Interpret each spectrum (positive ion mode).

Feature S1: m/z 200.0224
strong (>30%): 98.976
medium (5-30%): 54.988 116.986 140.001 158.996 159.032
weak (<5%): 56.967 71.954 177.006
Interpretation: Likely calcium adduct ion: CaC6H10NO4+. It comes off at 0.2 min.

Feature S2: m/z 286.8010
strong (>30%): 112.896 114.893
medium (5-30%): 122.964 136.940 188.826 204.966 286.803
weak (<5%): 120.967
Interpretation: Reads as inorganic or metal-containing ion. It comes off at 0.4 min.

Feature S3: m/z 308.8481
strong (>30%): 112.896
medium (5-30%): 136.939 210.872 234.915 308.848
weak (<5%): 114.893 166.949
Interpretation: Reads as inorganic or metal-containing ion. It comes off at 0.4 min.

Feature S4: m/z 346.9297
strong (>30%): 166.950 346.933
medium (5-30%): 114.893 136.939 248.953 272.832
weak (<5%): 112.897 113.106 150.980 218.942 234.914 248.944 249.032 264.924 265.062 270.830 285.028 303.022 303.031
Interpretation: Reads as inorganic or metal-containing ion. It comes off at 0.4 min.

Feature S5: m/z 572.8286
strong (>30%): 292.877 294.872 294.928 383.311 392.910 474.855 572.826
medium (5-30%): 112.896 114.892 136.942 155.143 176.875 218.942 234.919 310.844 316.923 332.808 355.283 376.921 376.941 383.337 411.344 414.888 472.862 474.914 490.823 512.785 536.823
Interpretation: Reads as inorganic or metal-containing ion. It comes off at 0.4 min.

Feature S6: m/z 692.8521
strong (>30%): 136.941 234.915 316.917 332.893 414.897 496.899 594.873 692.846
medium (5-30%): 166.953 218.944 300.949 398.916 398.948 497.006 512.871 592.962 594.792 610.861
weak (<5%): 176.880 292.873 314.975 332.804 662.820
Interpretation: Reads as inorganic or metal-containing ion. It comes off at 0.4 min.

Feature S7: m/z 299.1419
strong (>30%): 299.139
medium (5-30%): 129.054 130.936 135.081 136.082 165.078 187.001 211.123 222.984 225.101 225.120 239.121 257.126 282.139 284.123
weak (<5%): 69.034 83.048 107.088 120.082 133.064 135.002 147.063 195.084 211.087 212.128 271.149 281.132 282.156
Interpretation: Neutral losses: H2O to 281.132, CO to 271.149, C2H4O2 to 239.121. Small ions: 120.082 C8H10N+. Formula: undetermined. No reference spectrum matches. It comes off at 0.5 min.

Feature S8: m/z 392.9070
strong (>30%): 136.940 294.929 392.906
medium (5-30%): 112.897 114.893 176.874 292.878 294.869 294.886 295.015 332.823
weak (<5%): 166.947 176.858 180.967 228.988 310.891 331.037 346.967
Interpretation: Reads as inorganic or metal-containing ion. It comes off at 0.5 min.

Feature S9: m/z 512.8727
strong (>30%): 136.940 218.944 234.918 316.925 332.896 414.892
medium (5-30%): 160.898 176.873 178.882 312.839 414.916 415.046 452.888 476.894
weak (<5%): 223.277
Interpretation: Reads as inorganic or metal-containing ion. It comes off at 0.5 min.

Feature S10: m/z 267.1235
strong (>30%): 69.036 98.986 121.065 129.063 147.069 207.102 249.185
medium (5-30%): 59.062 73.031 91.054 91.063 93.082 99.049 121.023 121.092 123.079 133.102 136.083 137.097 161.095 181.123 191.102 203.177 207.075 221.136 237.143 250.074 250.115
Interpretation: Neutral losses: C2H4O2 to 207.102, C3H2O3 to 181.123, C6H10O4 to 121.065. Small ions: 137.097 C9H13O+, 133.102 C10H13+, 91.054 C7H7+. Often a marker: 91.054 (benzyl or tropylium); isomers are possible. Formula: undetermined. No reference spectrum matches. It comes off at 0.5 min.

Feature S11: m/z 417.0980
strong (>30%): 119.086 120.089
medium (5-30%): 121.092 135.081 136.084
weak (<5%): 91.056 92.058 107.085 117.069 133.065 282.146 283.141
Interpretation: Small ions: 135.081 C9H11O+, 119.086 C9H11+. Formula: undetermined. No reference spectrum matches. It comes off at 0.7 min.

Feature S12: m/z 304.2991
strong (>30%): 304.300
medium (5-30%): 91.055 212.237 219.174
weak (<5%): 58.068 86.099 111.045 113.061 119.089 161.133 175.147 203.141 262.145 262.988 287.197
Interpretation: [M]+ of C21H38N: Benzododecinium, CCCCCCCCCCCC[N+](C)(C)Cc1ccccc1, or an isomer much like it. It comes off at 0.9 min.

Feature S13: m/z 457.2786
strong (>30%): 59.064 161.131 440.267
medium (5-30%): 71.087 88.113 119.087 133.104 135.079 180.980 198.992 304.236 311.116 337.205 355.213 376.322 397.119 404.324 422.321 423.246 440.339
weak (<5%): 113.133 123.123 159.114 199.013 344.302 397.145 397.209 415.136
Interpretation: Tentative composition C22H42NaO8+. This ion alone may not settle the call. It comes off at 0.9 min.

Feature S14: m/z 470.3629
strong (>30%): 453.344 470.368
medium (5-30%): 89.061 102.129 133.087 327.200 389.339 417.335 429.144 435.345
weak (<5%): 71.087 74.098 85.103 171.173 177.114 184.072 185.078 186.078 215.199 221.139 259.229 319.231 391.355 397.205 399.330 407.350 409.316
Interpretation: Small ions: 133.087 C6H13O3+, 102.129 C6H16N+. Formula: undetermined. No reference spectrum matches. It comes off at 0.9 min.

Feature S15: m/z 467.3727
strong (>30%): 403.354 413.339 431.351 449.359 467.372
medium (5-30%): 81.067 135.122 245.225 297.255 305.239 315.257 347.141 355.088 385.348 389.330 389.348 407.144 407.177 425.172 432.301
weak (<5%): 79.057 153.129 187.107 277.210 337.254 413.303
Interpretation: Tentative composition C28H51O5+. This scan alone may not settle the call. It comes off at 1.1 min.

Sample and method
Method: positive mode
Run type: pooled QC
Project: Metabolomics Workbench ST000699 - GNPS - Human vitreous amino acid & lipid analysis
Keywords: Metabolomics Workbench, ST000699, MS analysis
